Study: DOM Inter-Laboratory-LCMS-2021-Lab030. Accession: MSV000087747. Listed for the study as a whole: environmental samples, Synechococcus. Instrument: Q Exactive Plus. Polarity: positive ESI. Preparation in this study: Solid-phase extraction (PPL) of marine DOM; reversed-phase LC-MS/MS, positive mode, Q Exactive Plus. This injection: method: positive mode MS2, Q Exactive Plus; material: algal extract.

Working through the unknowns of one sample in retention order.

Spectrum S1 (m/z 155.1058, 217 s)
{67.0540, 15} [C5H7+ (loss of C4H8O2)] {69.0695, 18} [C5H9+ (loss of C4H6O2)]
{71.0487, 6} [C4H7O+ (loss of C5H8O)] {72.9367, 18}
{81.0694, 4} {85.0755, 8}
{90.9472, 6} {109.1006, 100} [C8H13+ (loss of CH2O2)]
{110.1038, 2} {113.9630, 44}
{127.1109, 3} {131.9735, 16}
Annotation: Likely formula C9H14O2 ([M+H]+, ion C9H15O2+). (p = 0.86)

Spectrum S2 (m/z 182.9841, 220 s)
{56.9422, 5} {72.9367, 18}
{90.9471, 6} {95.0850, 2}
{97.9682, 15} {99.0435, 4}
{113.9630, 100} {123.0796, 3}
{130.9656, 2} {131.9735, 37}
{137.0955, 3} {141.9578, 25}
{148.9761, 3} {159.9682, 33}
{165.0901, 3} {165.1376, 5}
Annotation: Likely inorganic or metal-containing ion. (p = 0.80)

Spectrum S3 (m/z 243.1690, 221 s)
{86.0958, 7} [C5H12N+ (loss of C7H11NO3)] {91.0536, 4} [C7H7+ (loss of C5H16N2O3)]
{112.1113, 19} [C7H14N+ (loss of C5H9NO3)] {123.0798, 4} [C8H11O+ (loss of C4H12N2O2)]
{126.1271, 26} [C8H16N+ (loss of C4H7NO3)] {130.0856, 13} [C6H12NO2+ (loss of C6H11NO)]
{137.0953, 11} [C9H13O+ (loss of C3H10N2O2)] {154.1219, 5} [C9H16NO+ (loss of C3H7NO2)]
{161.0950, 7} [C11H13O+ (loss of CH10N2O2)] {165.0904, 4}
{166.1215, 7} [C10H16NO+ (loss of C2H7NO2)] {172.1322, 100} [C9H18NO2+ (loss of C3H5NO)]
{186.1478, 12} [C10H20NO2+ (loss of C2H3NO)] {194.1164, 5} [C11H16NO2+ (loss of CH7NO)]
{198.1479, 5} [C11H20NO2+ (loss of CH3NO)] {199.1303, 12}
{225.1105, 8} {243.1692, 45} [C12H23N2O3+ precursor]
Annotation: Likely formula C12H22N2O3 ([M+H]+, ion C12H23N2O3+). Class: Carboxylic acids and derivatives. (p = 0.82)

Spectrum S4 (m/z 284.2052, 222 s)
{59.0491, 57} [C3H7O+] {89.0592, 5} [C4H9O2+ from *COCCOC]
{103.0748, 100} [C5H11O2+ from *CCOCCOC] {147.1007, 15} [C7H15O3+ from *CCOCCOCCOC]
{191.1265, 3} {209.1366, 2}
{267.1787, 16} [C12H27O6+ (loss of NH3)]
Annotation: Likely 2,5,8,11,14,17-Hexaoxaoctadecane, COCCOCCOCCOCCOCCOC (C12H26O6, [M+NH4]+). Class: Organooxygen compounds. (p = 0.86).
Structure candidates for C12H26O6 [M+NH4]+, most likely first: 2,5,8,11,14,17-Hexaoxaoctadecane, COCCOCCOCCOCCOCCOC (0.86); something else (0.14)

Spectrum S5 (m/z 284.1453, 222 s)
{59.0491, 50} [C3H7O+] {89.0592, 5} [C4H9O2+ (loss of C8H14NNaO3)]
{103.0748, 86} [C5H11O2+ (loss of C7H12NNaO3)] {133.0855, 2}
{147.1008, 12} [C7H15O3+ (loss of C5H8NNaO2)] {191.1263, 3}
{267.1786, 12} {284.1455, 100} [C12H23NNaO5+ precursor]
Annotation: Likely formula C12H23NO5 ([M+Na]+, ion C12H23NNaO5+). Class: Fatty Acyls. Another ion of the same compound would help confirm this. (p = 0.87)

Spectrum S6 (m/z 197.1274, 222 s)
{58.0651, 16} [C3H8N+ (loss of C7H9NO2)] {70.0648, 7} [C4H8N+ (loss of C6H9NO2)]
{94.0646, 3} [C6H8N+ (loss of C4H9NO2)] {96.0802, 54} [C6H10N+ (loss of C4H7NO2)]
{109.0644, 3} [C7H9O+ (loss of C3H8N2O)] {109.0754, 10} [C6H9N2+ (loss of C4H8O2)]
{110.0958, 9} [C7H12N+ (loss of C3H5NO2)] {112.0863, 5}
{126.1270, 9} [C8H16N+ (loss of C2HNO2)] {138.0905, 2} [C8H12NO+ (loss of C2H5NO)]
{152.1061, 16} [C9H14NO+ (loss of CH3NO)] {154.1217, 5} [C9H16NO+ (loss of HNCO)]
{165.1377, 15} {179.1032, 3}
{179.1533, 39} {180.1008, 17} [C10H14NO2+ (loss of NH3)]
{183.1118, 24} [C9H15N2O2+ (loss of CH2)] {197.1275, 100} [C10H17N2O2+ precursor]
Annotation: Likely formula C10H16N2O2 ([M+H]+, ion C10H17N2O2+). (p = 0.84)

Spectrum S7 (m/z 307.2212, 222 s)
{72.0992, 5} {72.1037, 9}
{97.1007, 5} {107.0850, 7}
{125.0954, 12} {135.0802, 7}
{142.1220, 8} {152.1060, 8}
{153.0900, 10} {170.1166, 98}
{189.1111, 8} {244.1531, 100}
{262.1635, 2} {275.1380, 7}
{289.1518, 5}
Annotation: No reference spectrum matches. No confident formula. By mass alone: 142.1220 C8H16NO+, 107.0850 C8H11+.

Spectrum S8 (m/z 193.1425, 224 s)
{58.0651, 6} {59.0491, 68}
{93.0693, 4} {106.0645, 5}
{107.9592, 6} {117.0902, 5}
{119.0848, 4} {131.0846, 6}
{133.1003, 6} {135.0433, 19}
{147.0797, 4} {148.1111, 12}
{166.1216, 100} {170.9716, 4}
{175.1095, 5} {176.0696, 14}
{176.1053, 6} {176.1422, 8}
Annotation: Tentative composition C9H21O4+. This spectrum alone may not be enough to confirm it. Some main peaks are unassigned, so the spectrum may be mixed.

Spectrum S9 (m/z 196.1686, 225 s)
{70.0648, 100} [C4H8N+ (loss of C8H14O)] {96.0802, 2}
{136.0749, 4} {150.0901, 2}
{164.0695, 5} {178.0850, 3}
{178.1214, 6} {179.1532, 24}
{196.1685, 26} [C12H22NO+ precursor]
Annotation: Tentative composition C12H22NO+. (p = 0.79)

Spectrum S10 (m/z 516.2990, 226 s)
{69.0332, 16} [C4H5O+] {83.0487, 10} [C5H7O+]
{87.0436, 44} [C4H7O2+] {89.0591, 100} [C4H9O2+]
{99.0434, 33} [C5H7O2+] {111.0434, 27} [C6H7O2+]
{125.0589, 11} [C7H9O2+] {131.0694, 7} [C6H11O3+]
{133.0852, 65} [C6H13O3+] {151.0954, 8} [C6H15O4+]
{155.0694, 26} [C8H11O3+] {173.0801, 8} [C8H13O4+]
{175.0955, 7} [C8H15O4+] {177.1113, 14} [C8H17O4+]
{195.1217, 8} [C8H19O5+] {199.0950, 7} [C10H15O4+]
{305.1577, 10} {499.2724, 61} [C22H43O12+ (loss of NH3)]
Annotation: Tentative composition C22H46NO12+. (p = 0.69).
Structure candidates for C22H42O12 [M+NH4]+, most likely first: OCCOCCOCCOCCOC1COC2C(OCCOCCOCCOCCO)COC12 (0.28); O=C(CCCCC(=O)OCCOCCOCCOCCO)OCCOCCOCCOCCO (0.06); OCCOCCOCCOCCOCCOC1COC2C(OCCOCCOCCO)COC12 (in silico) (0.03); something else (0.63)

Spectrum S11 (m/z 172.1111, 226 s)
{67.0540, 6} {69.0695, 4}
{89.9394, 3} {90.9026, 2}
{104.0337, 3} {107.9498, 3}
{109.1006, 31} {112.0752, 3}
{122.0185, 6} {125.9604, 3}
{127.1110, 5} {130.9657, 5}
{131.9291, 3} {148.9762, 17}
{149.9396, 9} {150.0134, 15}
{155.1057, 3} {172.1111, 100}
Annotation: Tentative composition C12H14N+. This spectrum alone may not be enough to confirm it.

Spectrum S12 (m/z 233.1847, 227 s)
{84.9591, 4} {97.1007, 2}
{107.0848, 4} [C8H11+ (loss of C3H14N2O3)] {125.0953, 5} [C8H13O+ (loss of C3H12N2O2)]
{135.0797, 6} {142.1220, 5} [C8H16NO+ (loss of C3H9NO2)]
{152.1062, 5} [C9H14NO+ (loss of C2H11NO2)] {153.0900, 7}
{170.1165, 100} [C9H16NO2+ (loss of C2H9NO)] {188.1271, 11} [C9H18NO3+ (loss of C2H7N)]
{210.9492, 5}
Annotation: Likely formula C11H21NO3 ([M+NH4]+, ion C11H25N2O3+). (p = 0.87).
Structure candidates for C11H21NO3 [M+NH4]+, most likely first: ethyl 9-amino-9-oxononanoate, CCOC(=O)CCCCCCCC(N)=O (0.41); CN(C)C(=O)CCCCCCCC(=O)O (in silico) (0.03); something else (0.56)

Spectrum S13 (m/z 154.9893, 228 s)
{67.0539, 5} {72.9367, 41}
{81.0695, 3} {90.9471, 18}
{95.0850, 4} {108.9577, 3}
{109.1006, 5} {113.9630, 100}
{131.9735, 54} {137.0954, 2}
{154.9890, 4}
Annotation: Likely inorganic or metal-containing ion. (p = 0.80)

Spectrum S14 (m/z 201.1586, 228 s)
{69.0696, 4} [C5H9+ (loss of C5H12N2O2)] {72.0440, 3} [C3H6NO+ (loss of C7H15NO)]
{95.0850, 3} [C7H11+ (loss of C3H10N2O2)] {99.0912, 2} [C5H11N2+ (loss of C5H10O2)]
{100.0751, 7} [C5H10NO+ (loss of C5H11NO)] {123.0797, 3} [C8H11O+ (loss of C2H10N2O)]
{128.1062, 8} [C7H14NO+ (loss of C3H7NO)] {131.9736, 3}
{138.1270, 2} [C9H16N+ (loss of CH5NO2)] {139.1109, 3} [C9H15O+ (loss of CH6N2O)]
{139.1222, 2} [C8H15N2+ (loss of C2H6O2)] {156.1375, 2} [C9H18NO+ (loss of CH3NO)]
{160.0748, 20} {165.1377, 11} [C10H17N2+ (loss of 2 H2O)]
{169.1326, 5} [C9H17N2O+ (loss of CH4O)] {171.0646, 2}
{183.1483, 18} [C10H19N2O+ (loss of H2O)] {201.1585, 100} [C10H21N2O2+ precursor]
Annotation: Tentative composition C10H21N2O2+. (p = 0.65)

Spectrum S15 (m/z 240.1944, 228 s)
{70.0648, 100} [C4H8N+ (loss of C10H18O2)] {73.0644, 6} [C4H9O+ (loss of C10H17NO)]
{84.9592, 16} {85.0755, 5}
{98.0595, 4} {124.0750, 19} [C7H10NO+ (loss of C7H16O)]
{148.0746, 4} {156.0645, 12}
{156.1375, 9} [C9H18NO+ (loss of C5H8O)] {168.1372, 5} [C10H18NO+ (loss of C4H8O)]
{180.1373, 5} [C11H18NO+ (loss of C3H8O)] {181.0833, 5}
{208.0594, 4} {216.9493, 15}
{222.1130, 5} {222.1474, 9}
{234.9597, 17} {240.1951, 52} [C14H26NO2+ precursor]
Annotation: Tentative composition C14H26NO2+. (p = 0.53)

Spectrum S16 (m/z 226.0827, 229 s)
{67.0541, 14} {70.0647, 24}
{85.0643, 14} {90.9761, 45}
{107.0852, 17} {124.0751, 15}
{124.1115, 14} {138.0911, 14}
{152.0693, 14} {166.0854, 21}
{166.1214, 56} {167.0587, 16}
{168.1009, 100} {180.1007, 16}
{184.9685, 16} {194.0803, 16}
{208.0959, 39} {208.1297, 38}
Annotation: Composition C9H17KNO3+; not identified further. Another ion of the same compound would help confirm this.

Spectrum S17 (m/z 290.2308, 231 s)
{72.9514, 4} {83.0486, 15} [C5H7O+]
{93.0693, 3} {95.0486, 36} [C6H7O+ (loss of C9H25NO3)]
{99.0435, 6} [C5H7O2+ (loss of C10H25NO2)] {99.0797, 4} [C6H11O+ (loss of C9H21NO3)]
{109.0642, 9} [C7H9O+ (loss of C8H23NO3)] {127.0746, 15} [C7H11O2+ (loss of C8H21NO2)]
{133.1005, 3} {138.0543, 4}
{153.0901, 100} [C9H13O2+ (loss of C6H19NO2)] {169.1212, 12}
{171.1005, 53} {191.1413, 3}
{209.1523, 18} [C13H21O2+ (loss of C2H11NO2)] {227.1628, 12} [C13H23O3+ (loss of C2H9NO)]
{245.1738, 3} {272.1636, 4}
Annotation: Tentative composition C15H32NO4+. (p = 0.65)

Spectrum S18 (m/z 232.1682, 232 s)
{72.0804, 16} [C4H10N+ (loss of C11H12O)] {101.0228, 5}
{109.1005, 4} [C8H13+ (loss of C7H9NO)] {132.1010, 4}
{134.0956, 8} [C9H12N+ (loss of C6H10O)] {154.0853, 7}
{154.1217, 35} [C9H16NO+ (loss of C6H6)] {172.0961, 10}
{172.1322, 15} {179.1053, 2}
{186.1272, 52} [C13H16N+ (loss of C2H6O)] {186.1482, 48}
{190.9433, 3} {200.1272, 4}
{208.9537, 21} {214.1579, 29} [C15H20N+ (loss of H2O)]
{226.9641, 6} {232.1689, 100} [C15H22NO+ precursor]
Annotation: Likely formula C15H21NO ([M+H]+, ion C15H22NO+). (p = 0.83)

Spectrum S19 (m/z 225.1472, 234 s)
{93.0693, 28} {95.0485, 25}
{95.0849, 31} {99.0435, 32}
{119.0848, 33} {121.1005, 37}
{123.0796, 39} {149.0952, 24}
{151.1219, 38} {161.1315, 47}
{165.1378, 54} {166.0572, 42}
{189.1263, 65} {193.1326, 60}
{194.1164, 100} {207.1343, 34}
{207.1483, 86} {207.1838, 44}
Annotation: Composition C13H21O3+; not identified further.

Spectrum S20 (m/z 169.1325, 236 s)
{67.0539, 35} [C5H7+ (loss of C4H10N2O)] {81.0694, 80} [C6H9+ (loss of C3H8N2O)]
{86.9551, 34} {86.9634, 20}
{95.0849, 26} [C7H11+ (loss of C2H6N2O)] {107.0848, 19} [C8H11+ (loss of CH6N2O)]
{109.0277, 18} {109.0641, 46} [C7H9O+ (loss of C2H8N2)]
{109.1005, 32} [C8H13+ (loss of CH4N2O)] {123.0797, 31} [C8H11O+ (loss of CH6N2)]
{123.1160, 46} {127.0746, 19}
{128.0184, 34} {137.0590, 27}
{146.0289, 43} {151.1222, 30} [C9H15N2+ (loss of H2O)]
{152.1060, 37} [C9H14NO+ (loss of NH3)] {169.1326, 100} [C9H17N2O+ precursor]
Annotation: Likely formula C9H16N2O ([M+H]+, ion C9H17N2O+). (p = 0.76)

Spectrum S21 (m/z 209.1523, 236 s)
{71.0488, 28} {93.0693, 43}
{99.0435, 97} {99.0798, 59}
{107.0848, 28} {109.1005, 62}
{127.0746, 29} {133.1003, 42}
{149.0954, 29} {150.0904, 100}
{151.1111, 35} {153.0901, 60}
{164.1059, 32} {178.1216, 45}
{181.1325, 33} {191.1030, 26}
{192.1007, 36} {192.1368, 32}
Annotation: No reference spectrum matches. No confident formula. Losses from the precursor: C4H8 to 153.0901. By mass alone: 164.1059 C10H14NO+, 153.0901 C9H13O2+, 151.1111 C10H15O+, 150.0904 C9H12NO+, 149.0954 C10H13O+, 133.1003 C10H13+, 127.0746 C7H11O2+, 109.1005 C8H13+, 107.0848 C8H11+, 99.0798 C6H11O+, 99.0435 C5H7O2+, 93.0693 C7H9+, 71.0488 C4H7O+.

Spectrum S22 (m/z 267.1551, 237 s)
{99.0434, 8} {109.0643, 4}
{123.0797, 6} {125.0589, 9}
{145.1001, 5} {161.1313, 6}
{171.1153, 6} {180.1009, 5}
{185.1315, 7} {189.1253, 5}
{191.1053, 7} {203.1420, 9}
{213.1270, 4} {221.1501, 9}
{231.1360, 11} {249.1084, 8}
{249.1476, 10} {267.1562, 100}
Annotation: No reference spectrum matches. No confident formula. Losses from the precursor: CH2O2 to 221.1501. By mass alone: 99.0434 C5H7O2+.

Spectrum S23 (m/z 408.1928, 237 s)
{60.0807, 5} [C3H10N+] {127.0315, 5} [C5H7N2S+]
{167.0879, 21} [C10H15S+] {305.1300, 84} [C16H21N2O2S+ (loss of C4H9NO2)]
{321.1243, 13} [C16H21N2O3S+ (loss of C4H9NO)] {349.1187, 3}
{364.2029, 100} [C19H30N3O2S+ (loss of CO2)] {408.1933, 24} [C20H30N3O4S+ precursor]
Annotation: Tentative composition C20H30N3O4S+. (p = 0.85)

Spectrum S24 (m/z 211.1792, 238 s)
{93.0693, 9} [C7H9+ (loss of C5H14N2O)] {94.0645, 80} [C6H8N+ (loss of C6H15NO)]
{95.0849, 11} [C7H11+ (loss of C5H12N2O)] {97.0642, 7} [C6H9O+ (loss of C6H14N2)]
{99.0434, 7} {107.0848, 7} [C8H11+ (loss of C4H12N2O)]
{119.0597, 100} {119.0845, 11} [C9H11+ (loss of C3H12N2O)]
{133.1003, 8} [C10H13+ (loss of C2H10N2O)] {135.1160, 24} [C10H15+ (loss of C2H8N2O)]
{137.0953, 8} [C9H13O+ (loss of C3H10N2)] {153.1265, 12} [C10H17O+ (loss of C2H6N2)]
{175.1108, 6} {175.1470, 24}
{179.1531, 8} [C11H19N2+ (loss of CH4O)] {193.1694, 37} [C12H21N2+ (loss of H2O)]
{195.0905, 41} {211.1796, 80} [C12H23N2O+ precursor]
Annotation: Likely formula C12H22N2O ([M+H]+, ion C12H23N2O+). A better scan would help confirm this. (p = 0.73)

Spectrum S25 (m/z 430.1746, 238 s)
{72.0804, 2} {80.9474, 2}
{295.1497, 2} {327.1117, 13} [C16H20N2NaO2S+ (loss of C4H9NO2)]
{343.1066, 100} [C16H20N2NaO3S+ (loss of C4H9NO)] {356.1380, 57} [C17H23N3NaO2S+ (loss of C3H6O2)]
{370.1542, 11} [C18H25N3NaO2S+ (loss of C2H4O2)] {371.1616, 4}
{386.1871, 5} {430.1720, 47} [C20H29N3NaO4S+ precursor]
Annotation: Tentative composition C20H29N3NaO4S+. Another ion of the same compound would help confirm this. (p = 0.83)
